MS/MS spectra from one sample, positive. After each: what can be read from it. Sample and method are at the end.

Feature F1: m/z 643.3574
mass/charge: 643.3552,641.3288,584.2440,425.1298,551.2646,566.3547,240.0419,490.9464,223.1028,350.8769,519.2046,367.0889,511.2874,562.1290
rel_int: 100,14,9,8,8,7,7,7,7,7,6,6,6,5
Tentative composition C27H56NaO15+. This ion alone may not settle the call. tR 2.9 min.

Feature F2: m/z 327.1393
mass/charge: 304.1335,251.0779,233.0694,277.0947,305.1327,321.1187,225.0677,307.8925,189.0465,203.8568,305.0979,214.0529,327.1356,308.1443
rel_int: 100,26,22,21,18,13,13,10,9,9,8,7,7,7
Reads as metal adduct ion. Confidence 0.56. tR 2.9 min.

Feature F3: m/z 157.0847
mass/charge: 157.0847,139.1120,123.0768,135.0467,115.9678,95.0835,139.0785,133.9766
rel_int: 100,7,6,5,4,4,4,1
Tentative composition C6H14NaO3+. This ion alone may not settle the call. tR 3.2 min.

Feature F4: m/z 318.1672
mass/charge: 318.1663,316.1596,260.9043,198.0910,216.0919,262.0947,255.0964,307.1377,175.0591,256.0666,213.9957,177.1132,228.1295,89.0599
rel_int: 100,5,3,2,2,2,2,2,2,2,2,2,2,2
Tentative composition C16H25NNaO4+. This ion alone may not settle the call. tR 3.0 min.

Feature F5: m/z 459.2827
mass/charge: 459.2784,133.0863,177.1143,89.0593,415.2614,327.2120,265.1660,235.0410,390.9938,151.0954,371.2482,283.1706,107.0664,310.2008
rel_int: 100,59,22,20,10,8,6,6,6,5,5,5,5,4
[M+H]+ of C20H42O11, probably decaethylene glycol, OCCOCCOCCOCCOCCOCCOCCOCCOCCOCCO. Class: Organooxygen compounds. Confidence 0.82. tR 2.7 min.
Peak formulas, by exact mass: m/z 89.0593 C4H9O2+; m/z 133.0863 C6H13O3+; m/z 151.0954 C6H15O4+; m/z 177.1143 C8H17O4+; m/z 265.1660 C12H25O6+; m/z 459.2784 C20H43O11+ (precursor)
Structure candidates for C20H42O11 [M+H]+, most likely first: decaethylene glycol, OCCOCCOCCOCCOCCOCCOCCOCCOCCOCCO, p=0.82; something else, p=0.18

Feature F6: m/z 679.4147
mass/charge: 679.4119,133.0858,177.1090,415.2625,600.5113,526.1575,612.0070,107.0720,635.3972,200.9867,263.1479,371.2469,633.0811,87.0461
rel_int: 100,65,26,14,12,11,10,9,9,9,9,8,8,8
[M+H]+ of C30H62O16; a weak lead is HO-PEG15-OH, OCCOCCOCCOCCOCCOCCOCCOCCOCCOCCOCCOCCOCCOCCOCCO or something close to it. tR 3.1 min.

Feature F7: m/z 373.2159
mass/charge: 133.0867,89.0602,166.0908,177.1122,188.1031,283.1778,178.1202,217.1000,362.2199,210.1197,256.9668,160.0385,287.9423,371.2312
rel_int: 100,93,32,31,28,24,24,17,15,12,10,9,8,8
Fragments with one fitting formula: 89.0602 C4H9O2+. Ranked ion formulas (unconfirmed): C18H33N2O4S+, score 0.11. tR 3.2 min.

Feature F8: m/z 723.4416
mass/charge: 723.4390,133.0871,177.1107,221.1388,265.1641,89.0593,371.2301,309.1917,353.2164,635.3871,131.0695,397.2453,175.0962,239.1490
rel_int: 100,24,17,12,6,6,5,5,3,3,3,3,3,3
[M+H]+ of C32H66O17; best candidate, uncertain: HO-PEG16-OH, OCCOCCOCCOCCOCCOCCOCCOCCOCCOCCOCCOCCOCCOCCOCCOCCO. Class: Organooxygen compounds. Confidence 0.66. tR 3.2 min.
Peak formulas, by exact mass: m/z 89.0593 C4H9O2+; m/z 131.0695 C6H11O3+; m/z 133.0871 C6H13O3+; m/z 175.0962 C8H15O4+; m/z 177.1107 C8H17O4+; m/z 221.1388 C10H21O5+; m/z 239.1490 C10H23O6+; m/z 265.1641 C12H25O6+; m/z 309.1917 C14H29O7+; m/z 353.2164 C16H33O8+; m/z 371.2301 C16H35O9+; m/z 397.2453 C18H37O9+; m/z 635.3871 C28H59O15+; m/z 723.4390 C32H67O17+ (precursor)
Structure candidates for C32H66O17 [M+H]+, most likely first: HO-PEG16-OH, OCCOCCOCCOCCOCCOCCOCCOCCOCCOCCOCCOCCOCCOCCOCCOCCO, p=0.66; something else, p=0.34

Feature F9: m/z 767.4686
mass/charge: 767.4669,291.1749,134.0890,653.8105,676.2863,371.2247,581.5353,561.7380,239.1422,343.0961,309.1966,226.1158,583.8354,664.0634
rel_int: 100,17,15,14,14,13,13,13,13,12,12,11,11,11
Tentative composition C34H71O18+. A better scan would help confirm this. tR 3.2 min.

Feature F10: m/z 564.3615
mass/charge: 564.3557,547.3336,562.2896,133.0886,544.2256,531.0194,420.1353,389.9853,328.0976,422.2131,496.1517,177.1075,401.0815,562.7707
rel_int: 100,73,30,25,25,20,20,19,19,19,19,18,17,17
Composition C24H54NO13+; not identified further. A better scan would help confirm this. Some main peaks are unassigned, so the spectrum may be mixed. tR 2.9 min.

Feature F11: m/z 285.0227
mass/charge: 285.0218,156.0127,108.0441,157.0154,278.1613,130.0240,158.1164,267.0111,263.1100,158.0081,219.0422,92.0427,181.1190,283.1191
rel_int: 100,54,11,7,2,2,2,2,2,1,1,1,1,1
[M+H]+ of C10H9ClN4O2S, probably Sulfachloropyridazine, Nc1ccc(S(=O)(=O)Nc2ccc(Cl)nn2)cc1. Class: Benzene and substituted derivatives. A better scan would help confirm this. Confidence 0.76. tR 2.7 min.
Peak formulas, by exact mass: m/z 108.0441 C6H6NO+; m/z 156.0127 C6H6NO2S+; m/z 285.0218 C10H10ClN4O2S+ (precursor)
Structure candidates for C10H9ClN4O2S [M+H]+, most likely first: Sulfachloropyridazine, Nc1ccc(S(=O)(=O)Nc2ccc(Cl)nn2)cc1, p=0.76; Sulfaclozine, Nc1ccc(S(=O)(=O)Nc2cncc(Cl)n2)cc1, p=0.10; something else, p=0.14

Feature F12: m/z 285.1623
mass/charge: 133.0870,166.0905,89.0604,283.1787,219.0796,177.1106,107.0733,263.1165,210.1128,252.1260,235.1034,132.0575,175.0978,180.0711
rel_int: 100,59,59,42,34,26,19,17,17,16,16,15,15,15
Composition C17H21N2O2+; not identified further. A better scan would help confirm this. tR 2.9 min.

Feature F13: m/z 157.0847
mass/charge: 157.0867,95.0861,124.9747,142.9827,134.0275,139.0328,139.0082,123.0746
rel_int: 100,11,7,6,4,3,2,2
Tentative composition C8H13O3+. A better scan would help confirm this. tR 2.8 min.

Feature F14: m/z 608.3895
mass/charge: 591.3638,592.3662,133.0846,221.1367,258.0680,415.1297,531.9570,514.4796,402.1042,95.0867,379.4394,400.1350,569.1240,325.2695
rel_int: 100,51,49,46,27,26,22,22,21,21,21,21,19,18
Tentative composition C26H58NO14+. A better scan would help confirm this. tR 3.0 min.

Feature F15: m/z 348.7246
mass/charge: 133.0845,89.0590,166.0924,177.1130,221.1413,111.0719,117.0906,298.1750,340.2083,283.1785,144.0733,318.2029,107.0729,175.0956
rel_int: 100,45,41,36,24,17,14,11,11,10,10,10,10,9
Fragments with one fitting formula: 89.0590 C4H9O2+. tR 3.1 min.

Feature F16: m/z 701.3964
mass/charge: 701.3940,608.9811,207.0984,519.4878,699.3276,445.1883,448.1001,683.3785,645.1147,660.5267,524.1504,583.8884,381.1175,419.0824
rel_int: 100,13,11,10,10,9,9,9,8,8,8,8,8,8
Tentative composition C30H62NaO16+. This ion alone may not settle the call. tR 3.1 min.

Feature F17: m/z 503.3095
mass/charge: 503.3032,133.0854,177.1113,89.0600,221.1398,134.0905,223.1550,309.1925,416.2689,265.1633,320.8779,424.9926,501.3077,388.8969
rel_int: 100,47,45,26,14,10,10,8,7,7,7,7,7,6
[M+H]+ of C22H46O12, probably undecaethylene glycol, OCCOCCOCCOCCOCCOCCOCCOCCOCCOCCOCCO. Class: Organooxygen compounds. Confidence 0.83. tR 2.8 min.
Peak formulas, by exact mass: m/z 89.0600 C4H9O2+; m/z 133.0854 C6H13O3+; m/z 177.1113 C8H17O4+; m/z 221.1398 C10H21O5+; m/z 223.1550 C10H23O5+; m/z 265.1633 C12H25O6+; m/z 309.1925 C14H29O7+; m/z 503.3032 C22H47O12+ (precursor)
Structure candidates for C22H46O12 [M+H]+, most likely first: undecaethylene glycol, OCCOCCOCCOCCOCCOCCOCCOCCOCCOCCOCCO, p=0.83; something else, p=0.17

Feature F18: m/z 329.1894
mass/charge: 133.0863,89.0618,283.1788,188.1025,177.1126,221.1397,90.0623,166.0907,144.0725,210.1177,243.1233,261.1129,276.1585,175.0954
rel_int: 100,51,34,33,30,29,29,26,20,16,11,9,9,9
Tentative composition C19H25N2O3+. A better scan would help confirm this. Confidence 0.67. tR 3.0 min.
Peak formulas, by exact mass: m/z 276.1585 C16H22NO3+; m/z 283.1788 C18H23N2O+

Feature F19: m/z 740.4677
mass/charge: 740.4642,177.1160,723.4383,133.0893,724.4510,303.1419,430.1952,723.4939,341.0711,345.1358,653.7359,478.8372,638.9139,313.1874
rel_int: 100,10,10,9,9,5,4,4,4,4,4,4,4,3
Tentative composition C32H70NO17+. tR 3.2 min.

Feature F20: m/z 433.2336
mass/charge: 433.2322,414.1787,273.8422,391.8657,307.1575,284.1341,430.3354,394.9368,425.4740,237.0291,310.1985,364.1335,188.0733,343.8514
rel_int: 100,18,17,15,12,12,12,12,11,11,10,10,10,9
Composition C21H34N2NaO6+; not identified further. This ion alone may not settle the call. tR 3.0 min.

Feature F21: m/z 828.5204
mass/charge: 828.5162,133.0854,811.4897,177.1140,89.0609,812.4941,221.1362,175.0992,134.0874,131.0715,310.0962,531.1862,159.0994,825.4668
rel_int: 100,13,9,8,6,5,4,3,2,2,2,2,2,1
Tentative composition C36H78NO19+. Class: Organooxygen compounds. Confidence 0.84. tR 3.3 min.
Peak formulas, by exact mass: m/z 89.0609 C4H9O2+; m/z 131.0715 C6H11O3+; m/z 133.0854 C6H13O3+; m/z 177.1140 C8H17O4+; m/z 221.1362 C10H21O5+; m/z 811.4897 C36H75O19+; m/z 812.4941 C35H74NO19+; m/z 828.5162 C36H78NO19+ (precursor)

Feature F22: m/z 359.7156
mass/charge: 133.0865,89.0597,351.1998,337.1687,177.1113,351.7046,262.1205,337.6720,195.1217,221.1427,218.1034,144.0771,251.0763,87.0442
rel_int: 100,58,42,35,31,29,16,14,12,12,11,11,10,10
Fragments with one fitting formula: 89.0597 C4H9O2+, 87.0442 C4H7O2+. tR 3.1 min.

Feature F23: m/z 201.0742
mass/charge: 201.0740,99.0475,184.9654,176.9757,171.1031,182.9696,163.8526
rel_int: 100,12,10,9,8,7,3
Reads as inorganic or metal-containing ion. A better scan would help confirm this. Confidence 0.75. tR 3.1 min.

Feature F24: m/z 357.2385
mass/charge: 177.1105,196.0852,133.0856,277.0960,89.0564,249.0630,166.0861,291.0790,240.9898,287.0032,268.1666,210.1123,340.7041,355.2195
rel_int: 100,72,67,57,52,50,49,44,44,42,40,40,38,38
Ranked ion formulas (unconfirmed): C18H33N2O5+, score 0.32. tR 3.1 min.

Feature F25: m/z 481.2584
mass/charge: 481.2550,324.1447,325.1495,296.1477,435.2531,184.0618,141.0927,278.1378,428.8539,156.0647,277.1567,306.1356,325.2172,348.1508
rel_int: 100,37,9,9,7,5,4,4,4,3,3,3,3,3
Mass differences fit CH2O2 to 435.2531. Fragments with one fitting formula: 141.0927 C8H13O2+. tR 3.2 min.

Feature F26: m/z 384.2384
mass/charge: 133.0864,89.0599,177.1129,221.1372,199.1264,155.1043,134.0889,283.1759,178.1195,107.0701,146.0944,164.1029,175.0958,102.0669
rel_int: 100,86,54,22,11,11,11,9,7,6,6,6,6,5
Fragments with one fitting formula: 107.0701 C4H11O3+, 89.0599 C4H9O2+. tR 3.2 min.

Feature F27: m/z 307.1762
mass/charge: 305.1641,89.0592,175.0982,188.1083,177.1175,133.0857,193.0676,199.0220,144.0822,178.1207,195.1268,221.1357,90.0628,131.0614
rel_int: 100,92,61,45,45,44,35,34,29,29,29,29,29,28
Fragments with one fitting formula: 89.0592 C4H9O2+. Ranked ion formulas (unconfirmed): C15H23N4O3+, score 0.08. tR 3.0 min.

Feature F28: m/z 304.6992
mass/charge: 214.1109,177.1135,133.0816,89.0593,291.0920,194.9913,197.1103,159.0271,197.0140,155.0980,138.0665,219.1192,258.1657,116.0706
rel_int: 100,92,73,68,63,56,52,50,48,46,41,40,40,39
Fragments with one fitting formula: 89.0593 C4H9O2+. tR 3.0 min.

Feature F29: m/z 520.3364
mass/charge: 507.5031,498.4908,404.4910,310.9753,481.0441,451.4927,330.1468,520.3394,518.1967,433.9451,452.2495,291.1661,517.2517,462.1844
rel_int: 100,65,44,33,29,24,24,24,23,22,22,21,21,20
Tentative composition C22H50NO12+. A better scan would help confirm this. Some main peaks are unassigned, so the spectrum may be mixed. tR 2.9 min.

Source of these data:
Source: Homo sapiens
Acquired on: maXis
Preparation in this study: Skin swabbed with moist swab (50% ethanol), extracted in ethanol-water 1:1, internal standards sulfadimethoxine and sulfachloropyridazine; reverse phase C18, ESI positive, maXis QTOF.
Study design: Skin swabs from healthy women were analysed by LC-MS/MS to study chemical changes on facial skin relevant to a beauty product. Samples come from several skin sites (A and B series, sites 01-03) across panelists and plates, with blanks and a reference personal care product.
Clinical group: healthy
Method: C18 reverse phase, ESI positive, maXis
Material: facial skin swab
Extract: ethanol-water 1:1
Title: Shiseido skin samples
Keywords: skin, beauty products
